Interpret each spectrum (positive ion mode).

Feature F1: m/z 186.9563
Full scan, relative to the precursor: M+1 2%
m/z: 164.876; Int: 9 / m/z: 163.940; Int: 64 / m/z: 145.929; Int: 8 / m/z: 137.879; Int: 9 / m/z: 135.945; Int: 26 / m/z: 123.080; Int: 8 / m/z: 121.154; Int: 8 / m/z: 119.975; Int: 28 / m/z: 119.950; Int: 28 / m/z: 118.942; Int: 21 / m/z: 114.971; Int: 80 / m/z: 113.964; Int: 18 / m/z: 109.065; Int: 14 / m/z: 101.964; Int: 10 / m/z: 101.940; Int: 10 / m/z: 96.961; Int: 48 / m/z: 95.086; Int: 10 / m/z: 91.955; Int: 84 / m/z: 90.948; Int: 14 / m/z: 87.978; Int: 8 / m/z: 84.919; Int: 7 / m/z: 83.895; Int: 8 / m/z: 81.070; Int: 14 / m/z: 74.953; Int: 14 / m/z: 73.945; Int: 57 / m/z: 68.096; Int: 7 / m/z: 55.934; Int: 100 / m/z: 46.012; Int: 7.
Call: Likely inorganic or metal-containing ion. (p = 0.80). tR 9.4 min. Collision energy 20.

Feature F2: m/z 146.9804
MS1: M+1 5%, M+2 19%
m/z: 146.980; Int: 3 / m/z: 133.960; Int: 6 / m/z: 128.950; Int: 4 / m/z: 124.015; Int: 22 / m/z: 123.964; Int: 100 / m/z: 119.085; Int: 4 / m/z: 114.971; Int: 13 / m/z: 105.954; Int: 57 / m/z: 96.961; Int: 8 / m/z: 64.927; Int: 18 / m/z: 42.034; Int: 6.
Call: Likely inorganic or metal-containing ion. (p = 0.80). tR 9.4 min. Collision energy 20.

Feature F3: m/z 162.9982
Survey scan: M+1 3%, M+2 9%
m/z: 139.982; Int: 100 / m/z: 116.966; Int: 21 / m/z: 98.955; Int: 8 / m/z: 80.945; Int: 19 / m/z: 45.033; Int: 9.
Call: Likely inorganic or metal-containing ion. (p = 0.80). tR 9.5 min. Collision energy 20.

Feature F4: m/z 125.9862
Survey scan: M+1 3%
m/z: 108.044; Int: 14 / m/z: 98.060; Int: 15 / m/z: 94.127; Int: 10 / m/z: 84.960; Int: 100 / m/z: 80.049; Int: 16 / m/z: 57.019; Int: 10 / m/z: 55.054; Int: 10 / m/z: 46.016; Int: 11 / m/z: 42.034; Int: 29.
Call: Likely inorganic or metal-containing ion. This scan alone may not settle the call. (p = 0.78). tR 9.5 min. Collision energy 20.

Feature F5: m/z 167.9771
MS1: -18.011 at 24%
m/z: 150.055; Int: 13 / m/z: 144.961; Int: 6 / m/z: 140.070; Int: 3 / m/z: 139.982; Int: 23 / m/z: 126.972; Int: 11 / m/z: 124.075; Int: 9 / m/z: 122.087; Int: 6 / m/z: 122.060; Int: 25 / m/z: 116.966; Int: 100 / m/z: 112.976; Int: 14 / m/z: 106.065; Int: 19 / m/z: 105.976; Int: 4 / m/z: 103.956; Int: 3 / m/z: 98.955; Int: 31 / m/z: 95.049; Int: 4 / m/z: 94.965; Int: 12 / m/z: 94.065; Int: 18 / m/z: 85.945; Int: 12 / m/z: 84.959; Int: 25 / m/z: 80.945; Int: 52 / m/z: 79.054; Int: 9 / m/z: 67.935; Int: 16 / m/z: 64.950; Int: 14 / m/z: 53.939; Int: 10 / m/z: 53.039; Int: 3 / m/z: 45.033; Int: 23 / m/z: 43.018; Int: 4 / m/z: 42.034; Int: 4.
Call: Likely inorganic or metal-containing ion. (p = 0.80). tR 9.4 min. Collision energy 35.

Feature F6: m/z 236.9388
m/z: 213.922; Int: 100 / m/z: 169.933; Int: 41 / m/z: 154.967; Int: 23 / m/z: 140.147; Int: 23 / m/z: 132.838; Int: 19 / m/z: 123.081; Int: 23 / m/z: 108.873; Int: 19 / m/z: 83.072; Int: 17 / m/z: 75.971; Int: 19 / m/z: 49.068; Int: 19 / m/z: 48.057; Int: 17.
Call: Likely inorganic or metal-containing ion. (p = 0.65). tR 9.5 min. Collision energy 20.

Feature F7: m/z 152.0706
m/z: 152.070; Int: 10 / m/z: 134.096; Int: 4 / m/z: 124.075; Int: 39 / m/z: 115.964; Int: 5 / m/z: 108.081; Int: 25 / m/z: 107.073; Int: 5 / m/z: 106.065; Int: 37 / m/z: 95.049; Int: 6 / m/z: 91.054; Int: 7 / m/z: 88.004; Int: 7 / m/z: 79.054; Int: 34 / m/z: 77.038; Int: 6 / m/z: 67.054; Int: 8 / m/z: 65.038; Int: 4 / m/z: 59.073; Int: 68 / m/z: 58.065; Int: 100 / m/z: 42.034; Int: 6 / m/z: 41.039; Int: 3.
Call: Ion formula probably C8H10NO2+. The spectrum may be mixed. tR 9.3 min. Collision energy 45.

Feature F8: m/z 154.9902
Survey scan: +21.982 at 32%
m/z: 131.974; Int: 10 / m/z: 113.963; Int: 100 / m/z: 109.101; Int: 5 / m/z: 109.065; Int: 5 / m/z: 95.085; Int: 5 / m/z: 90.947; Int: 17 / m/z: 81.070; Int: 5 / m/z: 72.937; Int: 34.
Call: Likely inorganic or metal-containing ion. (p = 0.80). tR 9.5 min. Collision energy 20.

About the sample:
Sample origin: Homo sapiens
Mass spectrometer: Thermo Orbitrap Fusion Lumos Tribrid
Sample metadata: health: leukemia, short-term responder to CD19 CAR T therapy; material: CAR-T cells; method: reversed-phase positive mode; treatment: rapamycin (mTOR inhibitor); outcome: Short term responders
Data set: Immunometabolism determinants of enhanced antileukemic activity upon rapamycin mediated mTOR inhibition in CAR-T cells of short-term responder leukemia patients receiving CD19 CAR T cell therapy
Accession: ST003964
